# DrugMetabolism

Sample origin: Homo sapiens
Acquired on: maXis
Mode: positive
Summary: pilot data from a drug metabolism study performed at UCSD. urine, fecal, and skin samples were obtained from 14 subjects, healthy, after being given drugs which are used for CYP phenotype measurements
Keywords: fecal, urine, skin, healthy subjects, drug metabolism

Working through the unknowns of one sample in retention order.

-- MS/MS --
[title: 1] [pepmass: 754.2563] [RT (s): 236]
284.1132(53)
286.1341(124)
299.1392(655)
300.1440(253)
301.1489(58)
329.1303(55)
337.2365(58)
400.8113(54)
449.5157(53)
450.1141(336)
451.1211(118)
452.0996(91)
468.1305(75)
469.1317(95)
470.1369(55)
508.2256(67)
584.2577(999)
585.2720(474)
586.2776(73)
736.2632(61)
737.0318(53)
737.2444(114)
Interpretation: Tentative formulas, best first: C34H44NO18+ (score 0.26, explains 94%).

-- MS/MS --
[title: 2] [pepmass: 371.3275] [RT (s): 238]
77.0045(120)
97.0653(85) <C6H9O+>
133.0302(47)
175.1494(94)
185.0356(87)
193.0771(40)
268.1779(57)
268.2626(999) <C17H34NO+>
269.2599(82) <C16H33N2O+>
272.8119(61)
281.2494(59)
286.9348(64)
295.1932(80)
302.1758(73)
304.1443(61)
306.1155(57)
309.1576(45)
317.2553(68)
319.1710(80)
328.1500(57)
354.2690(78)
371.3282(155) <precursor>
Interpretation: The ion is C21H43N2O3+. This scan alone may not settle the call.

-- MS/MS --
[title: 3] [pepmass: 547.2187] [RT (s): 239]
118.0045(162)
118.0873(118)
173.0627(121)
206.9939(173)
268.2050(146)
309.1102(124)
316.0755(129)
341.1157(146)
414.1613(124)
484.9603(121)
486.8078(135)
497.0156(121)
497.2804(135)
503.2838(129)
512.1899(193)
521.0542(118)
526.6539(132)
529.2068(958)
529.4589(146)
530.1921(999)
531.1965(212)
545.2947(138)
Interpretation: Neutral losses: NH3 to 530.1921, H2O to 529.2068. Low-mass fragments fit 118.0873 C5H12NO2+.

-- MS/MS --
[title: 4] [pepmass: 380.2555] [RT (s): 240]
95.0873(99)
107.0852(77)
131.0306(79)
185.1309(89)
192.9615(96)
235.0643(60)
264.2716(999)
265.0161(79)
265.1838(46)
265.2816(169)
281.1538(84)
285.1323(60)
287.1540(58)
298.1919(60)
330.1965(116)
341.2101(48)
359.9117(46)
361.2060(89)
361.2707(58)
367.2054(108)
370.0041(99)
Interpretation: The ion is C18H39NO5P+. Much of the strong signal is not assigned to this ion.

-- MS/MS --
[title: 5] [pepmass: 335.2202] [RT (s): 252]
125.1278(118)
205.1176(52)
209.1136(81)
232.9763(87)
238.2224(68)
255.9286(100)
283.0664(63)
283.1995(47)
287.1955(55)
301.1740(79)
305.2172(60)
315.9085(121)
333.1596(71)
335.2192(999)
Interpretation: Best ion formula, uncertain: C18H32NaO4+. This scan alone may not settle the call.

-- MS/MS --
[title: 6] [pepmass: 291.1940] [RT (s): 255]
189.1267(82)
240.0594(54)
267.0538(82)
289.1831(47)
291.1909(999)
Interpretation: Best ion formula, uncertain: C18H27O3+. This scan alone may not settle the call.

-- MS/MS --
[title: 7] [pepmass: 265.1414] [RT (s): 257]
135.0450(138) <C8H7O2+>
153.0500(90)
220.1536(90)
223.1322(999) <C13H19O3+ loss of C2H2O>
224.1402(141)
229.1983(68)
233.1038(76)
237.1419(90)
241.1488(106)
247.2170(60)
249.2427(52)
263.1906(81)
Interpretation: The ion is C15H21O4+. This scan alone may not settle the call.

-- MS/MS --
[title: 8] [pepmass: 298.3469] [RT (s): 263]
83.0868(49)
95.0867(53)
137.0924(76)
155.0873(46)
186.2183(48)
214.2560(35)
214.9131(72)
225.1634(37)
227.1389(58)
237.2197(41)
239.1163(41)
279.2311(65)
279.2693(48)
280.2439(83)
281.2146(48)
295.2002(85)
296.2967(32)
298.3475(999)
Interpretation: Best ion formula, uncertain: C20H44N+. This scan alone may not settle the call.

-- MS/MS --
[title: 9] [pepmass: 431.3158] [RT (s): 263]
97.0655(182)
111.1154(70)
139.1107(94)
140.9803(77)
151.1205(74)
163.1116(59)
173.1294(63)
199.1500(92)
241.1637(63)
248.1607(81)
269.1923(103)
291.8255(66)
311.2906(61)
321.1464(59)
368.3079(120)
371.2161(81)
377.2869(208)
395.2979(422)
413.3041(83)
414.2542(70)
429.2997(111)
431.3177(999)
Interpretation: Best ion formula, uncertain: C27H43O4+.

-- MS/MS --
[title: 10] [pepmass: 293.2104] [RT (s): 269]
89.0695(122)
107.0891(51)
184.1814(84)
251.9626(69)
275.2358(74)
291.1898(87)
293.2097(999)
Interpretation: Best ion formula, uncertain: C18H29O3+. This scan alone may not settle the call.

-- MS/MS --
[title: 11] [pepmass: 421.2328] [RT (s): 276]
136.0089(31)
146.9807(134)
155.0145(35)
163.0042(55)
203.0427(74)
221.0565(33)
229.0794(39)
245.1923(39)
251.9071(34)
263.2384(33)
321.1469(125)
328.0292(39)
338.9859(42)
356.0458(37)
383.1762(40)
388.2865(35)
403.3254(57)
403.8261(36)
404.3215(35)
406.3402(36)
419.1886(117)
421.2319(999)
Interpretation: Tentatively Tri(butoxyethyl)phosphate, CCCCOCCOP(=O)(OCCOCCCC)OCCOCCCC (C18H39O7P, [M+Na]+).

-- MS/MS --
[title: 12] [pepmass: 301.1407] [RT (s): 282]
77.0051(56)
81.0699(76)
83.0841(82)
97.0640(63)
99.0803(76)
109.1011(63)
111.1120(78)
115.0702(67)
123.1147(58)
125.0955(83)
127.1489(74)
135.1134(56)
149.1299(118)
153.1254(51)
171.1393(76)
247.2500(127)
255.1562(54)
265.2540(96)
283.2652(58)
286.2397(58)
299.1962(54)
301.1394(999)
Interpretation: Best ion formula, uncertain: C16H22NaO4+. This scan alone may not settle the call.

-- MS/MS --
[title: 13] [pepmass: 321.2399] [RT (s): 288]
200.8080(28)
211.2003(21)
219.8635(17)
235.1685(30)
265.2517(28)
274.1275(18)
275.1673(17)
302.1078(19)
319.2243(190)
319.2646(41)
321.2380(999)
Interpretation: The ion is C20H33O3+. This scan alone may not settle the call.

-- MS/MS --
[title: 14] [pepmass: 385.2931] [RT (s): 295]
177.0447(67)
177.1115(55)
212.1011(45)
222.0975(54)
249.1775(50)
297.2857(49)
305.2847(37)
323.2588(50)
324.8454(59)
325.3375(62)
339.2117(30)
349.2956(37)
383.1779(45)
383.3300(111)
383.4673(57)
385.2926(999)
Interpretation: The ion is C20H42NaO5+. This ion alone may not settle the call.

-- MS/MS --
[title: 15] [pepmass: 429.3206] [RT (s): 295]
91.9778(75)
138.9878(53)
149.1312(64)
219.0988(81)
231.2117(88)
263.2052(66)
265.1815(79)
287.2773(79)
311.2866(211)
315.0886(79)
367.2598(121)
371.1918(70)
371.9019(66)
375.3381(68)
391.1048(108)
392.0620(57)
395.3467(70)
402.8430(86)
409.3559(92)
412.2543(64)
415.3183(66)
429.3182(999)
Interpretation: The ion is C24H45O6+. This scan alone may not settle the call.

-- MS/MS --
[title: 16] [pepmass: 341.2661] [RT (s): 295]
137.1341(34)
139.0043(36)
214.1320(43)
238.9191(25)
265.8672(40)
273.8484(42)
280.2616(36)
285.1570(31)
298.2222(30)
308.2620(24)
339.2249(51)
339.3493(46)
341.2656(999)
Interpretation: The ion is C18H38NaO4+. This ion alone may not settle the call.

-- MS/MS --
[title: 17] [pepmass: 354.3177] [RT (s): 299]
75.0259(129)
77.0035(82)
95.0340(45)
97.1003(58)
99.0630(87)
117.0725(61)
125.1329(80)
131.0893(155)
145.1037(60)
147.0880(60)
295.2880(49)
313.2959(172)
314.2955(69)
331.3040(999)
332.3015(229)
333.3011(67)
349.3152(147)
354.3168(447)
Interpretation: Low-mass fragments fit 125.1329 C9H17+, 97.1003 C7H13+.

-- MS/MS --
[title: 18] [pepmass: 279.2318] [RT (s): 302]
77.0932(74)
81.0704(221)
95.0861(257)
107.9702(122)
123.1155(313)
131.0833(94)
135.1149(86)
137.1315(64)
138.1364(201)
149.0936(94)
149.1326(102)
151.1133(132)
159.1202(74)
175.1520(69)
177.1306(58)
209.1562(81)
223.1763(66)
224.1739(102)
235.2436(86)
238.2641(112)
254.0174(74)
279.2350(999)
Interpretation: Tentative formulas, best first: C18H31O2+ (score 0.73, explains 45%). Top candidate: [M+H]+ of C18H30O2. Assuming C18H31O2+: main product ions: 149.1326 C11H17+, 137.1315 C10H17+, 135.1149 C10H15+, 131.0833 C10H11+, 123.1155 C9H15+, 95.0861 C7H11+, 81.0704 C6H9+.

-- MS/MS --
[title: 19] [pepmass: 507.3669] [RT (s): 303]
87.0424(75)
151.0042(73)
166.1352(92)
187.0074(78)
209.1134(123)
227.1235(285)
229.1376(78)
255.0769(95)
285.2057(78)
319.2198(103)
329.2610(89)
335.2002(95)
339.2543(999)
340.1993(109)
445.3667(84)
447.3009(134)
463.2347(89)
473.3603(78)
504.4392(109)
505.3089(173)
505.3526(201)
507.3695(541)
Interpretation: Best ion formula, uncertain: C30H51O6+. This scan alone may not settle the call.

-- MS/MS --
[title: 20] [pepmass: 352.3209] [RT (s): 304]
77.0035(199)
95.0843(147) <C7H11+>
99.0592(122)
109.1032(91)
111.0650(88)
113.0779(129)
117.0675(104)
123.1165(217) <C9H15+>
127.0759(86) <C7H11O2+>
127.1106(165) <C8H15O+>
141.1071(91)
143.0859(93) <C11H11+>
153.1275(113) <C10H17O+>
195.2165(104)
285.1885(91)
295.2821(134)
313.2983(279)
331.3045(609)
332.3055(301)
335.2916(999) <C22H39O2+ loss of NH3>
336.2998(95)
352.3208(469) <precursor>
Interpretation: The ion is C22H42NO2+. This scan alone may not settle the call.

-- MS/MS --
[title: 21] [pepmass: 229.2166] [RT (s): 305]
83.0471(47) <C5H7O+>
83.0879(28)
85.1007(276) <C6H13+>
89.0595(122)
95.0853(121) <C7H11+>
96.0683(30)
97.0649(55) <C6H9O+>
101.0595(56) <C5H9O2+>
103.0751(133) <C5H11O2+>
111.0806(55) <C7H11O+>
111.1158(29) <C8H15+>
117.0919(115) <C6H13O2+>
117.9600(29)
128.9485(28)
129.0935(31)
131.1052(89) <C7H15O2+ loss of C7H14>
159.1381(60) <C9H19O2+ loss of C5H10>
181.9792(31)
186.1434(36)
191.1767(60)
198.0469(35)
229.2162(999) <precursor>
Interpretation: Ion C14H29O2+, likely [M+H]+ of C14H28O2; structure open. Class: Fatty Acyls.

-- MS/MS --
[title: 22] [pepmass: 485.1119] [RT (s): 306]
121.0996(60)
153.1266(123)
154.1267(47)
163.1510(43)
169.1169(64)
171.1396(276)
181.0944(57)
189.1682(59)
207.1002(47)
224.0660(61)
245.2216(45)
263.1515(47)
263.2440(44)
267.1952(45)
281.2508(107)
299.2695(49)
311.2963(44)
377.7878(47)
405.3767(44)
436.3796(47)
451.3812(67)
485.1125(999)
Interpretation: The ion is C23H21F3N2NaO3S+. This ion alone may not settle the call.
